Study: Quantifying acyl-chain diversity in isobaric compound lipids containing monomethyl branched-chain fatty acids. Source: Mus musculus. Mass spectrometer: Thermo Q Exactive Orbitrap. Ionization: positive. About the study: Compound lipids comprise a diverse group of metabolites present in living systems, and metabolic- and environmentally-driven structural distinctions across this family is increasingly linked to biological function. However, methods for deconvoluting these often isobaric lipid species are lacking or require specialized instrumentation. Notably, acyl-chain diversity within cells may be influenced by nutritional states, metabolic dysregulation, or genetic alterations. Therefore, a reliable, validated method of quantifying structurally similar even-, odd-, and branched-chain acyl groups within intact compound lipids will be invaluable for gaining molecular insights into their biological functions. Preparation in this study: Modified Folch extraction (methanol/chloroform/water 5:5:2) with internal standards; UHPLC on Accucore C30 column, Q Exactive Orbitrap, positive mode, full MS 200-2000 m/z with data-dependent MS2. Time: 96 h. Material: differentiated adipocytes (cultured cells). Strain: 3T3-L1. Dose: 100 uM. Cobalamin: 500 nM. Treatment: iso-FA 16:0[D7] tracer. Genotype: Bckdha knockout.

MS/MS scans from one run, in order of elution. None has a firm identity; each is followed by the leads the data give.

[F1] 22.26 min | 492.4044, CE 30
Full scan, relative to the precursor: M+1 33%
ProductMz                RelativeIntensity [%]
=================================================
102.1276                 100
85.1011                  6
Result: Best ion formula, uncertain: C30H54NO4+.
Assigned peaks: 85.1011: C6H13+

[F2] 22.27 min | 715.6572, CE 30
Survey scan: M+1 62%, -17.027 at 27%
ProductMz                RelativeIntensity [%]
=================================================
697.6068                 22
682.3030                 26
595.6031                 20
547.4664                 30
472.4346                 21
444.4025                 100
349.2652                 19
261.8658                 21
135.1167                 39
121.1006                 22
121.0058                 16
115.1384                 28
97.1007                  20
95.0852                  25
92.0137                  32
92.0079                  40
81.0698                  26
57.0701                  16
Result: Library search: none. Formula: undetermined. By mass alone: 135.1167 C10H15+, 121.1006 C9H13+, 97.1007 C7H13+, 95.0852 C7H11+, 81.0698 C6H9+, 57.0701 C4H9+.

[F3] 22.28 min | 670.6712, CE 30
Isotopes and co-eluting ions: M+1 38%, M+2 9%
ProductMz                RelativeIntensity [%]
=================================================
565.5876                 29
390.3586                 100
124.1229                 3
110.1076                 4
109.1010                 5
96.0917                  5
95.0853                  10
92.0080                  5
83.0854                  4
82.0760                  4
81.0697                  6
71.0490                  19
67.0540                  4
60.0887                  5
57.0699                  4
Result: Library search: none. Formula: undetermined. By mass alone: 95.0853 C7H11+, 81.0697 C6H9+, 71.0490 C4H7O+.

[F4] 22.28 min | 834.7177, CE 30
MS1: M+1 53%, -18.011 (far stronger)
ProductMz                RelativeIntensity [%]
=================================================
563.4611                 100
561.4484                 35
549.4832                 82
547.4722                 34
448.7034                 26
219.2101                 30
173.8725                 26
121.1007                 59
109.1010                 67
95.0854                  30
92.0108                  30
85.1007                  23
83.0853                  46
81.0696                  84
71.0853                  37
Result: Best ion formula, uncertain: C51H96NO7+. The call may need more than this one scan.
Assigned peaks: 561.4484: C35H61O5+; 547.4722: C35H63O4+; 219.2101: C16H27+; 121.1007: C9H13+; 109.1010: C8H13+; 95.0854: C7H11+; 85.1007: C6H13+; 83.0853: C6H11+; 81.0696: C6H9+; 71.0853: C5H11+

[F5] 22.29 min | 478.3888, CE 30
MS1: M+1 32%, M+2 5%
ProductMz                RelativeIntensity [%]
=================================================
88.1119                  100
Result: Best ion formula, uncertain: C29H52NO4+.
Assigned peaks: 88.1119: C5H14N+

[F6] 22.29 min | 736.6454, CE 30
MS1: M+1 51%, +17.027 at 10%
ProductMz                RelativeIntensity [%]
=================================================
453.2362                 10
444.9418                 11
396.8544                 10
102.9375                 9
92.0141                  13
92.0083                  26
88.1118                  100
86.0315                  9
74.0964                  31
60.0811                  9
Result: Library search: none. Candidate ion formulas, none certain: C45H86NO6+ (43% of fragment height). By mass alone: 88.1118 C5H14N+, 74.0964 C4H12N+, 60.0811 C3H10N+.

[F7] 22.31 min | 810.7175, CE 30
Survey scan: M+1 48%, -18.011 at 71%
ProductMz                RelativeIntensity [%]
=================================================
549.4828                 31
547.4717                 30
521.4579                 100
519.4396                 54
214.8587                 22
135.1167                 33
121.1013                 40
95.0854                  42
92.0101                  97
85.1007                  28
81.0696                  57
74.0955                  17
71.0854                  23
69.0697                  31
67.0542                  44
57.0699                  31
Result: Best ion formula, uncertain: C49H96NO7+.
Assigned peaks: 135.1167: C10H15+; 121.1013: C9H13+; 95.0854: C7H11+; 85.1007: C6H13+; 81.0696: C6H9+; 71.0854: C5H11+; 69.0697: C5H9+; 67.0542: C5H7+; 57.0699: C4H9+

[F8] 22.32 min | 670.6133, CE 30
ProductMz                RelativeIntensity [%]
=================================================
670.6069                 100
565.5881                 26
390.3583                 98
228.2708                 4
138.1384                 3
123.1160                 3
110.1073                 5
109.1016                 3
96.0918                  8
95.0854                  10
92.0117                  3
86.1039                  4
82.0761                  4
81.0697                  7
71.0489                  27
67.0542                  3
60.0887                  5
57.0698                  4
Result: Best ion formula, uncertain: C42H81NNaO3+. Another ion of the same compound would help confirm this. The spectrum may be mixed.
